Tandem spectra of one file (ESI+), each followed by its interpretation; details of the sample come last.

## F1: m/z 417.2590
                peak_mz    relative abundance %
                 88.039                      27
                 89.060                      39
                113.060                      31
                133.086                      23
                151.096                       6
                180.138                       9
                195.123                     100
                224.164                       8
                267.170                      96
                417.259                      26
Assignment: Formula candidates: C20H37N2O7+ (score 0.73, explains 100%). Assuming C20H37N2O7+: fragments: 267.170 C14H23N2O3+, 224.164 C13H22NO2+, 195.123 C8H19O5+, 180.138 C11H18NO+, 151.096 C6H15O4+, 133.086 C6H13O3+, 113.060 C6H9O2+, 89.060 C4H9O2+, 88.039 C3H6NO2+. Retention 206 s.

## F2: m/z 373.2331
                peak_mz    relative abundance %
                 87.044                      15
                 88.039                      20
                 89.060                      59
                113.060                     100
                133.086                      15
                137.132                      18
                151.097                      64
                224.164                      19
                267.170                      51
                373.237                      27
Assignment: Ion formula probably C18H33N2O6+. Confidence 0.58. Retention 209 s.
Peak assignments: 373.237 precursor; 267.170 C14H23N2O3+; 224.164 C13H22NO2+; 151.097 C6H15O4+; 137.132 C10H17+; 133.086 C6H13O3+; 113.060 C6H9O2+; 89.060 C4H9O2+; 88.039 C3H6NO2+; 87.044 C4H7O2+

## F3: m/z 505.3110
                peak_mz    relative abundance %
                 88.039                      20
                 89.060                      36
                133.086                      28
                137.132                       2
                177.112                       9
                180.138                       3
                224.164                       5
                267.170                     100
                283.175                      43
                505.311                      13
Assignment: Formula candidates: C24H45N2O9+ (score 0.70, explains 100%). Assuming C24H45N2O9+: peaks explained: 283.175 C12H27O7+, 267.170 C14H23N2O3+, 224.164 C13H22NO2+, 177.112 C8H17O4+, 133.086 C6H13O3+, 89.060 C4H9O2+, 88.039 C3H6NO2+. Retention 211 s.

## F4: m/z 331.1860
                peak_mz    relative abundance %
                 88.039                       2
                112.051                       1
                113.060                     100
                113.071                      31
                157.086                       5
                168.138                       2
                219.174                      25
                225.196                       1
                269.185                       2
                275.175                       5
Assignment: Ion formula probably C15H27N2O6+. Another ion of the same compound would help confirm this. Confidence 0.79. Retention 211 s.
Peak assignments: 157.086 C8H13O3+; 113.071 C5H9N2O+; 113.060 C6H9O2+

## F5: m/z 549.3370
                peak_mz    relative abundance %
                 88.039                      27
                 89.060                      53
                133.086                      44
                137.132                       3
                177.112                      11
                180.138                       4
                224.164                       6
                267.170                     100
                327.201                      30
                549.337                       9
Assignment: Formula candidates: C26H49N2O10+ (score 0.54, explains 100%). Assuming C26H49N2O10+: peaks explained: 327.201 C14H31O8+, 267.170 C14H23N2O3+, 224.164 C13H22NO2+, 177.112 C8H17O4+, 133.086 C6H13O3+, 89.060 C4H9O2+, 88.039 C3H6NO2+. Retention 212 s.

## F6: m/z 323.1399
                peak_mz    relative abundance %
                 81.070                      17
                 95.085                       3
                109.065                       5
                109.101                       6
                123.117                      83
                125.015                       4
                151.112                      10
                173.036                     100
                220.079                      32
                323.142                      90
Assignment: Low-mass fragments fit 151.112 C10H15O+, 123.117 C9H15+, 109.101 C8H13+, 81.070 C6H9+. Retention 213 s.

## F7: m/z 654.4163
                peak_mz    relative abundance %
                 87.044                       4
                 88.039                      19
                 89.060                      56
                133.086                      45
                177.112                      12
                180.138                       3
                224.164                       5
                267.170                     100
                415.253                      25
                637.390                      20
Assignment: Ion formula probably C30H60N3O12+. Confidence 0.51. Retention 214 s.
Peak assignments: 637.390 C30H57N2O12+; 415.253 C18H39O10+; 267.170 C14H23N2O3+; 224.164 C13H22NO2+; 177.112 C8H17O4+; 133.086 C6H13O3+; 89.060 C4H9O2+; 88.039 C3H6NO2+

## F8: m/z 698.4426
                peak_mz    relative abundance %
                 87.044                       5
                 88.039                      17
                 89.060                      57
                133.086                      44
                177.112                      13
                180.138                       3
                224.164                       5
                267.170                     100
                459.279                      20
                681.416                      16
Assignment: Mass differences fit NH3 to 681.416. Formula candidates: C32H64N3O13+ (score 0.59, explains 100%). Assuming C32H64N3O13+: fragment formulas: 681.416 C32H61N2O13+, 459.279 C20H43O11+, 267.170 C14H23N2O3+, 224.164 C13H22NO2+, 177.112 C8H17O4+, 133.086 C6H13O3+, 89.060 C4H9O2+, 88.039 C3H6NO2+, 87.044 C4H7O2+. Retention 216 s.

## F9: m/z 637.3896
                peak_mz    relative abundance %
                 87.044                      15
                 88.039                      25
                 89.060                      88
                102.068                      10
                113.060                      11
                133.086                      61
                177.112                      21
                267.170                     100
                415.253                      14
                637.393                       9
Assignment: Ion formula probably C33H58NaO10+. This spectrum alone may not be enough to confirm it. Confidence 0.64. Retention 217 s.
Peak assignments: 637.393 precursor; 415.253 C18H39O10+; 177.112 C8H17O4+; 133.086 C6H13O3+; 113.060 C6H9O2+; 89.060 C4H9O2+; 87.044 C4H7O2+

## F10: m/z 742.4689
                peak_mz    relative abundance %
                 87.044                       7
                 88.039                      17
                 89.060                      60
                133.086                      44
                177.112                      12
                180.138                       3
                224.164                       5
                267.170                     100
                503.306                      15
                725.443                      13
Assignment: Mass differences fit NH3 to 725.443. Formula candidates: C34H68N3O14+ (score 0.56, explains 100%). Assuming C34H68N3O14+: fragment formulas: 725.443 C34H65N2O14+, 503.306 C22H47O12+, 267.170 C14H23N2O3+, 224.164 C13H22NO2+, 177.112 C8H17O4+, 133.086 C6H13O3+, 89.060 C4H9O2+, 88.039 C3H6NO2+, 87.044 C4H7O2+. Retention 218 s.

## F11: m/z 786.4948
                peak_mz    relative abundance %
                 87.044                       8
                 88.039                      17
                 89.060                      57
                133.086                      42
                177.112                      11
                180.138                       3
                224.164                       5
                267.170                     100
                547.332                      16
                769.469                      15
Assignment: Mass differences fit NH3 to 769.469. Low-mass fragments fit 133.086 C6H13O3+, 89.060 C4H9O2+, 88.039 C3H6NO2+, 87.044 C4H7O2+. Retention 220 s.

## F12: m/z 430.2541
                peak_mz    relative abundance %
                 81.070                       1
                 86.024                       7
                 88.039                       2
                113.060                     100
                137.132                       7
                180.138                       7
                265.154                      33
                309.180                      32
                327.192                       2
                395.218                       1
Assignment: Ion formula probably C20H36N3O7+. Confidence 0.52. Retention 221 s.
Peak assignments: 309.180 C16H25N2O4+; 265.154 C14H21N2O3+; 180.138 C11H18NO+; 137.132 C10H17+; 113.060 C6H9O2+; 86.024 C3H4NO2+

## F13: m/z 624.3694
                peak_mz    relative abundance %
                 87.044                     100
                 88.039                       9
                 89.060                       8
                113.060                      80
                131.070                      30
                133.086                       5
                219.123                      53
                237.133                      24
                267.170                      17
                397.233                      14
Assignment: Low-mass fragments fit 131.070 C6H11O3+, 113.060 C6H9O2+, 89.060 C4H9O2+, 88.039 C3H6NO2+, 87.044 C4H7O2+. Formula candidates: C28H54N3O12+ (score 0.44, explains 91%). Retention 223 s.

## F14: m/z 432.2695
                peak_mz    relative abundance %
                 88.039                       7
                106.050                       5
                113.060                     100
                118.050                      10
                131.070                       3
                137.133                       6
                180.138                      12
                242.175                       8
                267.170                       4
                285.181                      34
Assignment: Ion formula probably C20H38N3O7+. Confidence 0.81. Retention 224 s.
Peak assignments: 285.181 C14H25N2O4+; 242.175 C13H24NO3+; 180.138 C11H18NO+; 137.133 C10H17+; 118.050 C4H8NO3+; 113.060 C6H9O2+; 106.050 C3H8NO3+; 88.039 C3H6NO2+

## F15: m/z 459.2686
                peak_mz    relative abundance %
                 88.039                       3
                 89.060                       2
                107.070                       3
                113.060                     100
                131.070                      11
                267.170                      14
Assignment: Low-mass fragments fit 131.070 C6H11O3+, 113.060 C6H9O2+. Formula candidates: C22H39N2O8+ (score 0.37, explains 100%). Retention 225 s.

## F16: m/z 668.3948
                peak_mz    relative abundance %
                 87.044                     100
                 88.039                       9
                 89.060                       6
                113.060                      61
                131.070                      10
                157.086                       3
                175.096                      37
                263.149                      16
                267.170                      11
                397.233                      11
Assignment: Low-mass fragments fit 131.070 C6H11O3+, 113.060 C6H9O2+, 89.060 C4H9O2+, 88.039 C3H6NO2+, 87.044 C4H7O2+. Retention 226 s.

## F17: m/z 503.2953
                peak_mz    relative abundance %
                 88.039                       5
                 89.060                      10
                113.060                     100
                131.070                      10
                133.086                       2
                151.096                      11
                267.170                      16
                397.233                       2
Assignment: Formula candidates: C24H43N2O9+ (score 0.67, explains 100%). Assuming C24H43N2O9+: assigned ions: 267.170 C14H23N2O3+, 151.096 C6H15O4+, 131.070 C6H11O3+, 113.060 C6H9O2+, 89.060 C4H9O2+, 88.039 C3H6NO2+. Retention 229 s.

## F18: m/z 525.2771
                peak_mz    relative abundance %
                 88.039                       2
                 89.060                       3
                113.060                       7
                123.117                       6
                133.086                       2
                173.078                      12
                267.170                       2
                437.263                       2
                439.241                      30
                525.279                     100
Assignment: Low-mass fragments fit 133.086 C6H13O3+, 123.117 C9H15+, 113.060 C6H9O2+, 89.060 C4H9O2+, 88.039 C3H6NO2+. Retention 229 s.

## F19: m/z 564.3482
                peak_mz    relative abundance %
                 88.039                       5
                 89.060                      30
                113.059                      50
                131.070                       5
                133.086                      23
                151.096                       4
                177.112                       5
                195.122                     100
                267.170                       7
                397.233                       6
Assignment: Low-mass fragments fit 133.086 C6H13O3+, 113.059 C6H9O2+, 89.060 C4H9O2+, 88.039 C3H6NO2+. Formula candidates: C26H50N3O10+ (score 0.16, explains 95%). Retention 230 s.

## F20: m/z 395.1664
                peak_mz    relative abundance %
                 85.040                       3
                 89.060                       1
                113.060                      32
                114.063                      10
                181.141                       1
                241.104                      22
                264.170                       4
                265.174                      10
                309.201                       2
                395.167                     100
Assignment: Ion C18H28NaO8+, likely [M+Na]+ of C18H28O8; structure open. Another ion of the same compound would help confirm this. Confidence 0.78. Retention 232 s.
Peak assignments: 395.167 precursor; 241.104 C10H18NaO5+; 113.060 C6H9O2+

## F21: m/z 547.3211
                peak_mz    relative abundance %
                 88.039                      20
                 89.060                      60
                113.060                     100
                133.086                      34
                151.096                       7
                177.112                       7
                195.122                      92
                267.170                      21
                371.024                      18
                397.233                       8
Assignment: Low-mass fragments fit 151.096 C6H15O4+, 133.086 C6H13O3+, 113.060 C6H9O2+, 89.060 C4H9O2+, 88.039 C3H6NO2+. Formula candidates: C26H47N2O10+ (score 0.40, explains 95%). Retention 232 s.

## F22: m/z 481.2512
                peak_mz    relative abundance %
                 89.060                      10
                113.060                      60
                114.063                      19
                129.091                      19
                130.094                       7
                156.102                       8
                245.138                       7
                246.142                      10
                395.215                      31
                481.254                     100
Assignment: Low-mass fragments fit 156.102 C8H14NO2+, 129.091 C7H13O2+, 113.060 C6H9O2+, 89.060 C4H9O2+. Retention 233 s.

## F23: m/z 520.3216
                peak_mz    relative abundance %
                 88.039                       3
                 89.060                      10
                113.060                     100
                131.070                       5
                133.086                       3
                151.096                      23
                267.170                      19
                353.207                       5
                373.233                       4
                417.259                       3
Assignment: Low-mass fragments fit 151.096 C6H15O4+, 131.070 C6H11O3+, 113.060 C6H9O2+, 89.060 C4H9O2+. Retention 233 s.

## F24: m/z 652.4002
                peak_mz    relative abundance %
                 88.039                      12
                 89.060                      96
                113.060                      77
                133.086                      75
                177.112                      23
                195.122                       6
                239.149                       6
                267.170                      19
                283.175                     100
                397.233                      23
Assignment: Low-mass fragments fit 133.086 C6H13O3+, 113.060 C6H9O2+, 89.060 C4H9O2+, 88.039 C3H6NO2+. Retention 234 s.

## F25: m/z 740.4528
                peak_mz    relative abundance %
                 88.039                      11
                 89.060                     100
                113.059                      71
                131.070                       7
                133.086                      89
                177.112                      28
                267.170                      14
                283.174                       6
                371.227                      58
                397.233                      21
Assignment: Low-mass fragments fit 133.086 C6H13O3+, 131.070 C6H11O3+, 113.059 C6H9O2+, 89.060 C4H9O2+, 88.039 C3H6NO2+. Retention 235 s.

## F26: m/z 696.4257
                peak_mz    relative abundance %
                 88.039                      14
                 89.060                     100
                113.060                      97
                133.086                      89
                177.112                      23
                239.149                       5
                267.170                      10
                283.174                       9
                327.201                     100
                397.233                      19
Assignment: Low-mass fragments fit 133.086 C6H13O3+, 113.060 C6H9O2+, 89.060 C4H9O2+, 88.039 C3H6NO2+. Retention 237 s.

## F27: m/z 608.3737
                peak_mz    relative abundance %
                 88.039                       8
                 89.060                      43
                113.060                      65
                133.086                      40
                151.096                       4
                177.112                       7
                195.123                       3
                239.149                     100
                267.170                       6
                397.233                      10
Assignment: Low-mass fragments fit 133.086 C6H13O3+, 113.060 C6H9O2+, 89.060 C4H9O2+, 88.039 C3H6NO2+. Retention 237 s.

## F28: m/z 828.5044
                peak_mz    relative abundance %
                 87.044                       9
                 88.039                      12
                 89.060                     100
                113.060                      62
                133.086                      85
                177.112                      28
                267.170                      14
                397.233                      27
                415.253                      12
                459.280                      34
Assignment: Low-mass fragments fit 133.086 C6H13O3+, 113.060 C6H9O2+, 89.060 C4H9O2+, 88.039 C3H6NO2+, 87.044 C4H7O2+. Retention 238 s.

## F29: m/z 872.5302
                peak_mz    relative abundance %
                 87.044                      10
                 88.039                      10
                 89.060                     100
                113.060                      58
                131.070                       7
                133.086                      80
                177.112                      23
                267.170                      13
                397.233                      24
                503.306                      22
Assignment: Low-mass fragments fit 133.086 C6H13O3+, 131.070 C6H11O3+, 113.060 C6H9O2+, 89.060 C4H9O2+, 88.039 C3H6NO2+, 87.044 C4H7O2+. Retention 238 s.

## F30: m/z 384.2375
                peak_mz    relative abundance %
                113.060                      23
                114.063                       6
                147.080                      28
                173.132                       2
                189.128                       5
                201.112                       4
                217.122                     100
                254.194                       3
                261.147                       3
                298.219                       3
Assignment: Ion formula probably C20H34NO6+. Another ion of the same compound would help confirm this. Some main peaks are unassigned, so the spectrum may be mixed. Retention 244 s.

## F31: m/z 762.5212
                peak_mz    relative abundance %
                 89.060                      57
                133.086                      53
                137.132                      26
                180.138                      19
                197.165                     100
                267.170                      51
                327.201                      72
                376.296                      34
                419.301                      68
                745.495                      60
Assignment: Mass differences fit NH3 to 745.495. Low-mass fragments fit 137.132 C10H17+, 133.086 C6H13O3+, 89.060 C4H9O2+. Retention 250 s.

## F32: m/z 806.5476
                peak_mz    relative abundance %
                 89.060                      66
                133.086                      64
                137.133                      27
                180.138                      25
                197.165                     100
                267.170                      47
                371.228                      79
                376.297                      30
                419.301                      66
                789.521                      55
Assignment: Mass differences fit NH3 to 789.521. Low-mass fragments fit 137.133 C10H17+, 133.086 C6H13O3+, 89.060 C4H9O2+. Retention 250 s.

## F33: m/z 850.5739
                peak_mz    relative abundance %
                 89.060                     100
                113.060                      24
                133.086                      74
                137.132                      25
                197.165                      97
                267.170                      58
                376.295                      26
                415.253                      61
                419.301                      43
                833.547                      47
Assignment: Mass differences fit NH3 to 833.547. Low-mass fragments fit 137.132 C10H17+, 133.086 C6H13O3+, 113.060 C6H9O2+, 89.060 C4H9O2+. Retention 251 s.

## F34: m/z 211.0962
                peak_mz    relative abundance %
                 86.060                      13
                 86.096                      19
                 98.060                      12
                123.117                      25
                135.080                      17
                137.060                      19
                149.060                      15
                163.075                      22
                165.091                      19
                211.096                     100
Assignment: Mass differences fit CH2O2 to 165.091. Low-mass fragments fit 135.080 C9H11O+, 123.117 C9H15+, 86.060 C4H8NO+. Retention 254 s.

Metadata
Source: Homo sapiens
Acquired on: Q Exactive
Preparation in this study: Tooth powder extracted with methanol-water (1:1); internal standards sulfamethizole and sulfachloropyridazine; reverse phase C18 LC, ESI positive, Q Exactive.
Clinical group: no disease reported
Extract: methanol-water (1:1)
Material: tooth powder
Method: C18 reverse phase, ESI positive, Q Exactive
Data set: phase2 1000 teeth
Accession: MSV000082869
